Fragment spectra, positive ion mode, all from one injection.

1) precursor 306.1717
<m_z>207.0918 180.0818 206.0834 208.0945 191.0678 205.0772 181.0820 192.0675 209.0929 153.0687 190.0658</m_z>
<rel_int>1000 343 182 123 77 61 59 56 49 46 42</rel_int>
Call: C18H20N5+; most likely C18H19N5 as [M+H]+. No structure assigned. Likely class: Benzene and substituted derivatives. Elutes at 5.3 min.
Assigned peaks: 180.0818 = C13H10N+; 190.0658 = C14H8N+; 206.0834 = C14H10N2+•; 207.0918 = C14H11N2+

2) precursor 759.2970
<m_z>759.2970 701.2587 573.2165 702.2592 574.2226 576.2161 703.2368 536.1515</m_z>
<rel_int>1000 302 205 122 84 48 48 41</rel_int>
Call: Best ion formula, uncertain: C37H48N6NaO6S2+. Elutes at 5.3 min.
Assigned peaks: 536.1515 = C30H27NNaO5S+; 703.2368 = C33H40N6NaO6S2+; 759.2970 = C37H48N6NaO6S2+ precursor

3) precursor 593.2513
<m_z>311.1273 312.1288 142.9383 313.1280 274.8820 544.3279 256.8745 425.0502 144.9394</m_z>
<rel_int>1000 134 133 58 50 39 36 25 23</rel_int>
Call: Ranked ion formulas (unconfirmed): C32H42KO8+ (score 0.13, explains 68%). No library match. Elutes at 5.9 min.

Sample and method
Organism or sample type: Homo sapiens
MS platform: maXis
Preparation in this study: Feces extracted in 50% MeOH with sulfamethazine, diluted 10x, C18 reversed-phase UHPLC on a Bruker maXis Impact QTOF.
Treatment: with buffer
Material: feces
Method: C18 RP-UHPLC, Bruker maXis Impact
Clinical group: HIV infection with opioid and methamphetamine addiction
Extract: 50% methanol
Study: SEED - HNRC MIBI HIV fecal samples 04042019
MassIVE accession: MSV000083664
